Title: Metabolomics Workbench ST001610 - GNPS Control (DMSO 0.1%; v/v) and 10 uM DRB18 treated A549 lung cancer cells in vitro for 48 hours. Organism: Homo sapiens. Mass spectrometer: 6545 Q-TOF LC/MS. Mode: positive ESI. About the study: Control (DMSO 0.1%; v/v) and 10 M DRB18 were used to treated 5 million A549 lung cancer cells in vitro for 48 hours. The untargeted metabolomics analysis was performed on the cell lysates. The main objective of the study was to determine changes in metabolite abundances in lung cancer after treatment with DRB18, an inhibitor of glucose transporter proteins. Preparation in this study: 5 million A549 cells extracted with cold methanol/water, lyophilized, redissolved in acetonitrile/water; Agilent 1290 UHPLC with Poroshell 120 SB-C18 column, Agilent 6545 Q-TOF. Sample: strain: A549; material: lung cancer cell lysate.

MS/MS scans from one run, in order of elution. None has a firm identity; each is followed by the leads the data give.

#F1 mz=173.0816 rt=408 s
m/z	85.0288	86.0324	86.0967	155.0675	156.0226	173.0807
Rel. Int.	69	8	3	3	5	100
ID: Ion C8H13O4+, likely [M+H]+ of C8H12O4; structure open.
Fragment ions: 173.0807 = C8H13O4+ precursor; 85.0288 = C4H5O2+ loss of C4H8O2

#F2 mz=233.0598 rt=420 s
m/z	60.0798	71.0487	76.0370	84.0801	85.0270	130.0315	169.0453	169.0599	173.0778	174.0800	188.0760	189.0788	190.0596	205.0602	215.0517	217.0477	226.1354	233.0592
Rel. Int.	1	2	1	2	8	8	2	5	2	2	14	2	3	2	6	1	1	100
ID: Fragments with one fitting formula: 84.0801 C5H10N+, 60.0798 C3H10N+. Commonly read as 84.0801 (lysine or pipecolate immonium), though other structures fit. No confident formula. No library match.

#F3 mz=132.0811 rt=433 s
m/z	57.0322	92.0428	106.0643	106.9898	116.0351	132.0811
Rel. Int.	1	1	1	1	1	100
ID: Ion formula probably C9H10N+.

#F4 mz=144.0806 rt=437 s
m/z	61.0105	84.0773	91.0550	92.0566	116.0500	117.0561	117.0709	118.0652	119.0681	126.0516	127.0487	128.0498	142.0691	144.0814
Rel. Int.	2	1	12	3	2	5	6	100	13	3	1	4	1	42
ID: Ion formula probably C10H10N+.
Fragment ions: 144.0814 = C10H10N+ precursor; 118.0652 = C8H8N+ loss of C2H2; 117.0709 = C9H9+ loss of HCN; 91.0550 = C7H7+ loss of C3H3N

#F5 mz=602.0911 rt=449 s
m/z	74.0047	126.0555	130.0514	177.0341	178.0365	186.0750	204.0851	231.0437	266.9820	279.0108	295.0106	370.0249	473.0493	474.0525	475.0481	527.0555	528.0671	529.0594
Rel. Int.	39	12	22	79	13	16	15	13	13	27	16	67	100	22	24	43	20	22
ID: Losses from the precursor: C2H5NO2 to 527.0555. No confident formula. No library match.

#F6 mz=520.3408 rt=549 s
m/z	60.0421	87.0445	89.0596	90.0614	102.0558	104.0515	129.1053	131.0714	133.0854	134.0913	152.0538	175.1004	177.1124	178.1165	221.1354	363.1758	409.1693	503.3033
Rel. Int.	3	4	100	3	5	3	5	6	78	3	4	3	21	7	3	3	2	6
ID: Fragments with one fitting formula: 131.0714 C6H11O3+, 89.0596 C4H9O2+. Commonly read as 89.0596 (polyethylene glycol unit), though other structures fit. No confident formula. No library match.

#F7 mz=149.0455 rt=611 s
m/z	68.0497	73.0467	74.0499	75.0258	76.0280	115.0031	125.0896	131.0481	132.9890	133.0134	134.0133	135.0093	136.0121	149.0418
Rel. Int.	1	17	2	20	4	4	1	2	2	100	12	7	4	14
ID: Ranked ion formulas (unconfirmed): C6H13S2+ 0.39. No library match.

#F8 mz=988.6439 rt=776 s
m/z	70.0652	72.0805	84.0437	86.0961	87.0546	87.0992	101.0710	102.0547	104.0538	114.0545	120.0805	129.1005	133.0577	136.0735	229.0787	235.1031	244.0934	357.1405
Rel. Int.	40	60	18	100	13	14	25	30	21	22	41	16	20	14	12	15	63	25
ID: Fragments with one fitting formula: 120.0805 C8H10N+, 114.0545 C5H8NO2+, 102.0547 C4H8NO2+, 101.0710 C4H9N2O+, 87.0546 C3H7N2O+, 86.0961 C5H12N+, 72.0805 C4H10N+, 70.0652 C4H8N+. Commonly read as 120.0805 (phenylalanine immonium), 86.0961 (leucine or isoleucine immonium), 70.0652 (proline immonium), though other structures fit. No confident formula. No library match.
